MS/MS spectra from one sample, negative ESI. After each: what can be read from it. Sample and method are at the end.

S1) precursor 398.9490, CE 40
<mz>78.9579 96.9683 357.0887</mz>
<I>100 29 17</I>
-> Likely inorganic or metal-containing ion. (p = 0.80) The spectrum may be mixed. tR 324 s.

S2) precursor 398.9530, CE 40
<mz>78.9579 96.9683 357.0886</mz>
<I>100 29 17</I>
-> Likely inorganic or metal-containing ion. (p = 0.80) The spectrum may be mixed. tR 322 s.

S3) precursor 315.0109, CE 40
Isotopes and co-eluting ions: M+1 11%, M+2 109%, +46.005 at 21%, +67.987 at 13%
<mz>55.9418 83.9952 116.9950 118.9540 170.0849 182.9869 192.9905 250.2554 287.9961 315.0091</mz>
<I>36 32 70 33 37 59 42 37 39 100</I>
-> Tentative composition C8H6F7O5-. This ion alone may not settle the call. tR 317 s.

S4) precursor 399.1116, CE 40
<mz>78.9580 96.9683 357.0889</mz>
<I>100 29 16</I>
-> Formula candidates: C20H20N2O5P-, score 0.09; C21H20ClN2O4-, score 0.08. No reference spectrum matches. The spectrum may be mixed. tR 323 s.

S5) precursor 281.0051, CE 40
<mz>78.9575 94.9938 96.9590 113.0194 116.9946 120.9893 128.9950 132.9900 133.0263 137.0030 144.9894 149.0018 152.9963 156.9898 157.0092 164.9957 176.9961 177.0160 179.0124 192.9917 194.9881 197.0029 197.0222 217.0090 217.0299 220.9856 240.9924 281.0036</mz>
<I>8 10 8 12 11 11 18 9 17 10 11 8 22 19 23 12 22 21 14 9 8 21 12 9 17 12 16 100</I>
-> The ion is C8H4F7O3-. This ion alone may not settle the call. (p = 0.97) The spectrum may be mixed. tR 324 s.

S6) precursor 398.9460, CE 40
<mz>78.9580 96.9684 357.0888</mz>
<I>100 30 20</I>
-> Likely inorganic or metal-containing ion. (p = 0.80) The spectrum may be mixed. tR 319 s.

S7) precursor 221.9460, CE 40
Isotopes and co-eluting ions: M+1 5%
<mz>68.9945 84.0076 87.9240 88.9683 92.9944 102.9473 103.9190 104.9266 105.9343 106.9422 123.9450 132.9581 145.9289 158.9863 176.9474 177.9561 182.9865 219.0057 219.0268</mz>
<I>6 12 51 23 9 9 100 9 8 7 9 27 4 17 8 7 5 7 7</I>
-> Likely inorganic or metal-containing ion. (p = 0.80). tR 321 s.

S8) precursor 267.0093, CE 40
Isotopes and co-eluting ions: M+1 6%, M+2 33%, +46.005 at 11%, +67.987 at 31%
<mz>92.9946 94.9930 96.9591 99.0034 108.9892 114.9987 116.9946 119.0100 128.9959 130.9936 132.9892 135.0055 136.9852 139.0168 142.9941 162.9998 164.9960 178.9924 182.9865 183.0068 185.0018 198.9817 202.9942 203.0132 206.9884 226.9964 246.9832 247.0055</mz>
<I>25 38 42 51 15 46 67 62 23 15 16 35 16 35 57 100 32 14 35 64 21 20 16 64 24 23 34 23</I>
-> Neutral losses: C2H4O2 to 206.9884. Peaks explained: 203.0132 C6H4F5O2-, 162.9998 C6H2F3O2-, 135.0055 C5H2F3O-, 119.0100 C5H2F3-, 116.9946 C5F3-, 114.9987 C5HF2O-. Tentative composition C7H5F6O4-. (p = 0.67). tR 322 s.

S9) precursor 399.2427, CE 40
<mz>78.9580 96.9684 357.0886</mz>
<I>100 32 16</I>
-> Tentative composition C19H33N4O5-. What was isolated is the M+2 isotope of that ion. The spectrum may be mixed. tR 324 s.

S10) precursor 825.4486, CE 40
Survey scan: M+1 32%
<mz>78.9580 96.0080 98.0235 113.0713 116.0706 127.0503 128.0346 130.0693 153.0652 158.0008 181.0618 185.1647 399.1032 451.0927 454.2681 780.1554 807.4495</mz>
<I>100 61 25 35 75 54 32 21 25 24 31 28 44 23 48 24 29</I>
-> No formula scored well. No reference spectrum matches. tR 322 s.

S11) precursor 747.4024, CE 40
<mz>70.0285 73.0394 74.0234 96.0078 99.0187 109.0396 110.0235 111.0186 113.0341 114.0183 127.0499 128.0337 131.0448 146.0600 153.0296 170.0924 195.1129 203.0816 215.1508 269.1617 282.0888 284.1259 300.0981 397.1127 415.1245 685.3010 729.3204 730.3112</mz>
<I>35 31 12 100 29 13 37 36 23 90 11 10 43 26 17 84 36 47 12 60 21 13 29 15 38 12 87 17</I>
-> No formula scored well. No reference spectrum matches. The spectrum may be mixed. tR 320 s.

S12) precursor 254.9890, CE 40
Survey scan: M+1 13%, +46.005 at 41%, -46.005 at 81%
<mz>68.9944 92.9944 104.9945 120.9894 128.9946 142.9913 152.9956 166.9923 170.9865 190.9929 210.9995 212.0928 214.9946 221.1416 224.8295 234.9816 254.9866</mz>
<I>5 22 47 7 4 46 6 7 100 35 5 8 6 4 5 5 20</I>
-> Main product ions: 190.9929 C5HF6O-, 170.9865 C5F5O-, 142.9913 C4F5-, 104.9945 C4F3-. Tentative composition C6H2F7O3-. (p = 0.89). tR 321 s.

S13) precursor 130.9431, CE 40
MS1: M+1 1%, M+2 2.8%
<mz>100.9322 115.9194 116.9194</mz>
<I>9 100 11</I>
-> Likely inorganic or metal-containing ion. (p = 0.80). tR 325 s.

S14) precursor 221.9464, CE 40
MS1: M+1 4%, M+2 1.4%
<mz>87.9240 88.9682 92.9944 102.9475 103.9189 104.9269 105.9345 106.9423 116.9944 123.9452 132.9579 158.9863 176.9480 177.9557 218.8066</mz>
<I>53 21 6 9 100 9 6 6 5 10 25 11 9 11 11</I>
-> Likely inorganic or metal-containing ion. (p = 0.80). tR 325 s.

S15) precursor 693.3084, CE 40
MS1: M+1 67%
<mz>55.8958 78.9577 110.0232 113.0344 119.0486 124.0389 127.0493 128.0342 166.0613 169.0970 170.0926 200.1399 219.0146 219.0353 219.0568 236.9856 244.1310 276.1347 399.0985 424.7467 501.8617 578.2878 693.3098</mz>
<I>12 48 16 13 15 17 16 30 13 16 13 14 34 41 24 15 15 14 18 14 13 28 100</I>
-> No formula scored well. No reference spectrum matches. tR 322 s.

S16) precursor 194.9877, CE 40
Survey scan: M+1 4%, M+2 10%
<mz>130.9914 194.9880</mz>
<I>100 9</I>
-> Tentative composition C4HF6O2-. (p = 0.64). tR 323 s.
Chance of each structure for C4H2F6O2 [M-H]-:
- 3,3,3-trifluoro-2-(trifluoromethyl)propanoic acid, O=C(O)C(C(F)(F)F)C(F)(F)F 28%
- other 72%

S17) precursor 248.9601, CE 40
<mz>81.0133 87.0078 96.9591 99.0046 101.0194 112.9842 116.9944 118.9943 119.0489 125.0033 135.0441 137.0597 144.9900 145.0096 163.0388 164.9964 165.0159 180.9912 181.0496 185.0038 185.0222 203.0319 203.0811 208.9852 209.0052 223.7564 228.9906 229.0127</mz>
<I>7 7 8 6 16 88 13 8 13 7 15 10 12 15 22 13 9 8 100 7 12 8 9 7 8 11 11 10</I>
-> No formula scored well. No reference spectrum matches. The spectrum may be mixed. tR 319 s.

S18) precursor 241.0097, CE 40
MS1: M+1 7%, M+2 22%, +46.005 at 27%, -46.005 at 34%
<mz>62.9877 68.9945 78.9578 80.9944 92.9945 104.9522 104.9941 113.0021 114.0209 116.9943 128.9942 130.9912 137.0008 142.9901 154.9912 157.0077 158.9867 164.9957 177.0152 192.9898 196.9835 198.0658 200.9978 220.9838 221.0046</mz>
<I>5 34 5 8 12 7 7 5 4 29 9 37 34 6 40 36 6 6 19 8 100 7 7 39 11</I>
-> Peaks explained: 196.9835 C4F7O-, 157.0077 C5H2F5-, 154.9912 C5F5-, 137.0008 C5HF4-, 116.9943 C5F3-, 68.9945 CF3-. Tentative composition C6H4F7O2-. (p = 0.85). tR 322 s.

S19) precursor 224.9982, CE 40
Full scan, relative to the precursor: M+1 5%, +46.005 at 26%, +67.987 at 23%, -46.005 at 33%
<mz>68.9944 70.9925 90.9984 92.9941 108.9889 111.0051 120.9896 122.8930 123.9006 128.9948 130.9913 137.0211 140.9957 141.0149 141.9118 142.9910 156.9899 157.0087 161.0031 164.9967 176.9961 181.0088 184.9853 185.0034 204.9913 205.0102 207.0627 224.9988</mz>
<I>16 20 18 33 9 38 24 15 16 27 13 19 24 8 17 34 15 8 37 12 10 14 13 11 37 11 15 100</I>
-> Neutral losses: HF to 204.9913, CO2 to 181.0088. Tentative composition C5H3F6O3-. (p = 0.75). tR 324 s.

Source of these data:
Species: Edwardsiella tarda
Mass spectrometer: Agilent 6470A
Sample metadata: material: Bacterial cells; time: 5 h; strain: ATCC 15947; treatment: control (no arginine); medium: M9 minimal medium; sample source: Wild-type
Dataset: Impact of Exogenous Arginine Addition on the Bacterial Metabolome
